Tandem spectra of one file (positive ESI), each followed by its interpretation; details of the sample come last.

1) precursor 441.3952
strong (>30%): 59.061
medium (5-30%): 57.071 [C4H9+] 71.086 [C5H11+] 85.102 [C6H13+] 88.113 101.060 [C5H9O2+] 111.045 [C6H7O2+] 129.055 [C6H9O3+] 147.066 [C6H11O4+]
Assignment: Likely formula C27H52O4 ([M+H]+, ion C27H53O4+). Likely class: Fatty Acyls. RT = 323 s.
Chance of each structure for C27H52O4 [M+H]+: CCCCCCCCCCCCCOC(=O)CCCCC(=O)OCCCCCCCC (in silico) 0.14 | none of these 0.86

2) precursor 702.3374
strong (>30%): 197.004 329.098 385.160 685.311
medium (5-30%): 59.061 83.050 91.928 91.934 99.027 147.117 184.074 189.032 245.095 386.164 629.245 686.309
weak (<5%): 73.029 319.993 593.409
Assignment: Neutral losses: NH3 to 685.311. Formula candidates: C40H52N3O4S2+ (91% of fragment height); C39H48N3O9+ (87% of fragment height). Assuming C40H52N3O4S2+: assigned ions: 686.309 C39H48N3O4S2+, 685.311 C40H49N2O4S2+, 197.004 C7H5N2O3S+, 189.032 C9H5N2O3+, 147.117 C11H15+, 99.027 C5H7S+, 83.050 C5H7O+, 73.029 C3H5O2+, 59.061 C2H7N2+. RT = 324 s

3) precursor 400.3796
strong (>30%): 101.060 [C5H9O2+] 400.380 [C24H50NO3+ (precursor)]
medium (5-30%): 59.050 [C3H7O+] 59.061 91.930
Assignment: Tentative composition C24H50NO3+. RT = 324 s

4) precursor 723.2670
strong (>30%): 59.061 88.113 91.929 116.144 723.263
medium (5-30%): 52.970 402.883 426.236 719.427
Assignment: By mass alone: 116.144 C7H18N+, 88.113 C5H14N+, 59.061 C2H7N2+. RT = 325 s

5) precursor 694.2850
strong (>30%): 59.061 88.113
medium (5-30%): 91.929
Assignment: By mass alone: 88.113 C5H14N+, 59.061 C2H7N2+. RT = 327 s

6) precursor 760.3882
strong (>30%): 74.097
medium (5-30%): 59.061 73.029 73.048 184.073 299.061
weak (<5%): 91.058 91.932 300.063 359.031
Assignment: By mass alone: 74.097 C4H12N+, 73.029 C3H5O2+, 59.061 C2H7N2+. RT = 327 s

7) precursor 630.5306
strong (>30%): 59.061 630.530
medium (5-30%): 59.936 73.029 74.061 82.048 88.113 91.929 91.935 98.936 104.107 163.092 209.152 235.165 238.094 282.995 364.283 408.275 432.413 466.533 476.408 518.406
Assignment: By mass alone: 104.107 C5H14NO+, 88.113 C5H14N+, 74.061 C3H8NO+, 73.029 C3H5O2+, 59.061 C2H7N2+. RT = 330 s

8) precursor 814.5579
strong (>30%): 86.097 [C5H12N+] 631.492 632.496 814.558 [C42H82NNaO10P+ (precursor)]
medium (5-30%): 59.061 95.086 [C7H11+] 146.982 [C2H5NaO4P+] 184.074 755.483 [C39H73NaO10P+] 756.485
weak (<5%): 67.055 [C5H7+] 71.074 81.071 [C6H9+] 118.123 [C6H16NO+]
Assignment: Likely the lipid PC 34:1;O2 (C42H82NO10P, [M+Na]+). RT = 332 s

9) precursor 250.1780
strong (>30%): 118.123 [C6H16NO+] 132.139 [C7H18NO+] 250.178 [C13H25NNaO2+ (precursor)]
medium (5-30%): 86.097 [C5H12N+] 91.928 91.934 118.087 [C5H12NO2+] 132.905 133.142 149.024
Assignment: Likely formula C13H25NO2 ([M+Na]+, ion C13H25NNaO2+). Another ion of the same compound would help confirm this. RT = 333 s

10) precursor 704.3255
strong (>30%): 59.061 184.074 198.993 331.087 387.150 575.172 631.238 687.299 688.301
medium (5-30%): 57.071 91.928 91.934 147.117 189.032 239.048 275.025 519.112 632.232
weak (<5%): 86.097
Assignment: Neutral losses: NH3 to 687.299. Formula candidates: C38H44F2N5O6+ (93% of fragment height). Assuming C38H44F2N5O6+: peaks explained: 687.299 C38H41F2N4O6+, 632.232 C33H32F2N5O6+, 631.238 C34H33F2N4O6+, 575.172 C30H25F2N4O6+, 519.112 C26H17F2N4O6+, 147.117 C11H15+, 86.097 C5H12N+, 59.061 C2H7N2+, 57.071 C4H9+. RT = 334 s

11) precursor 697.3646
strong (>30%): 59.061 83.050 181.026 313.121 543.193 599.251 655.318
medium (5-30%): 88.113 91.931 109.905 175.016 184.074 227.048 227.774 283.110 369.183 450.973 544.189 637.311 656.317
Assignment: Neutral losses: C3H6 to 655.318. By mass alone: 88.113 C5H14N+, 59.061 C2H7N2+. RT = 334 s

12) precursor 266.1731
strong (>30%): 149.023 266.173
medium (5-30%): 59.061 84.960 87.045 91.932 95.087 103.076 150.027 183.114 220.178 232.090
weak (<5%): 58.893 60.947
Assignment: Composition C13H25NNaO3+; not identified further. Another ion of the same compound would help confirm this. Some main peaks are unassigned, so the spectrum may be mixed. RT = 334 s

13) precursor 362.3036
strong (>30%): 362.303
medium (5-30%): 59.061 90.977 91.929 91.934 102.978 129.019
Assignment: Composition C21H41NNaO2+; not identified further. Another ion of the same compound would help confirm this. RT = 335 s

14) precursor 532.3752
strong (>30%): 59.061 104.108 [C5H14NO+] 473.301 [C23H47NaO6P+] 532.374 [C26H56NNaO6P+ (precursor)]
medium (5-30%): 86.097 [C5H12N+] 88.113 [C5H14N+] 91.931 98.097 [C6H12N+] 119.086 [C9H11+] 146.982 [C2H5NaO4P+] 156.139 [C9H18NO+] 174.149 [C9H20NO2+] 277.218 328.276 474.305
weak (<5%): 105.111
Assignment: Likely formula C26H56NO6P ([M+Na]+, ion C26H56NNaO6P+). Likely class: Glycerophospholipids. RT = 335 s

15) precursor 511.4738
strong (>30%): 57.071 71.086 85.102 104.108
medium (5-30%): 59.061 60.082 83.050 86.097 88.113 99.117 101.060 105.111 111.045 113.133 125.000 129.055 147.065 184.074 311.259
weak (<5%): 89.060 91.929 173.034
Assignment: By mass alone: 113.133 C8H17+, 104.108 C5H14NO+, 99.117 C7H15+, 88.113 C5H14N+, 86.097 C5H12N+, 85.102 C6H13+, 71.086 C5H11+, 60.082 C3H10N+, 59.061 C2H7N2+, 57.071 C4H9+. Possible markers: 104.108 (choline). RT = 335 s

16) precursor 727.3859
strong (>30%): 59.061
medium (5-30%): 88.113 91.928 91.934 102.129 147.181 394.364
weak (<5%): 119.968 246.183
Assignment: By mass alone: 102.129 C6H16N+, 88.113 C5H14N+, 59.061 C2H7N2+. RT = 336 s

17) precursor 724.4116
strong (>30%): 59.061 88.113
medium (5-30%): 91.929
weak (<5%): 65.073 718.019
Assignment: By mass alone: 88.113 C5H14N+, 59.061 C2H7N2+. RT = 336 s

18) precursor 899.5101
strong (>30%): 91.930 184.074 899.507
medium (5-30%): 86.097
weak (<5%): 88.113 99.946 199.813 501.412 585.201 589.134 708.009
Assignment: By mass alone: 88.113 C5H14N+, 86.097 C5H12N+. RT = 338 s

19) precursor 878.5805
strong (>30%): 83.050 [C5H7O+] 107.050 [C7H7O+] 163.112 [C11H15O+] 219.174 [C15H23O+] 415.176 [C23H27O7+] 471.238 527.300 [C31H43O7+]
medium (5-30%): 91.930 149.060 [C9H9O2+] 184.074 205.122 [C13H17O2+] 472.241 563.226 581.242 [C32H37O10+] 583.360 619.291 637.299 [C36H45O10+] 675.355 693.364 [C40H53O10+] 694.367 731.410 749.422
Assignment: Likely formula C52H76O10 ([M+NH4]+, ion C52H80NO10+). Likely class: Benzene and substituted derivatives. RT = 338 s

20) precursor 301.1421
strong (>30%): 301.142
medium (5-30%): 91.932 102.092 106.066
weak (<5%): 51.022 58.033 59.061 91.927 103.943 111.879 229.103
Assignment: By mass alone: 106.066 C7H8N+, 59.061 C2H7N2+. RT = 339 s

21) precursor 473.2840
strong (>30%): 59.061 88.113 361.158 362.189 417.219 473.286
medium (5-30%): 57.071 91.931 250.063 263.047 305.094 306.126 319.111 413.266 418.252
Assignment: By mass alone: 88.113 C5H14N+, 59.061 C2H7N2+, 57.071 C4H9+. RT = 339 s

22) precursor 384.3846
strong (>30%): 59.061 100.113 [C6H14N+] 311.295 [C20H39O2+] 384.384 [C24H50NO2+ (precursor)]
medium (5-30%): 57.071 [C4H9+] 71.086 [C5H11+] 72.082 [C4H10N+] 103.076 [C5H11O2+] 118.123 [C6H16NO+] 312.299 338.345 [C22H44NO+]
weak (<5%): 59.050 [C3H7O+] 85.102 [C6H13+] 296.295 [C19H38NO+]
Assignment: [M+H]+ of C24H49NO2; a weak lead is Diethylaminoethyl stearate, CCCCCCCCCCCCCCCCCC(=O)OCCN(CC)CC or something close to it. Likely class: Fatty Acyls. RT = 340 s.
Chance of each structure for C24H49NO2 [M+H]+: Diethylaminoethyl stearate, CCCCCCCCCCCCCCCCCC(=O)OCCN(CC)CC 0.59 | none of these 0.41

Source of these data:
Organism or sample type: Homo sapiens
Acquired on: Q-Exactive
Preparation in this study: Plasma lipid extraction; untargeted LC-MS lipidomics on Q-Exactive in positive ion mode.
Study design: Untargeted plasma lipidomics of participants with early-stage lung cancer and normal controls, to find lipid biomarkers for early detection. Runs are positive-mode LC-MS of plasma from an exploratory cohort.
Sample: method: positive mode LC-MS, Q-Exactive; clinical group: early-stage lung cancer; material: plasma
Study: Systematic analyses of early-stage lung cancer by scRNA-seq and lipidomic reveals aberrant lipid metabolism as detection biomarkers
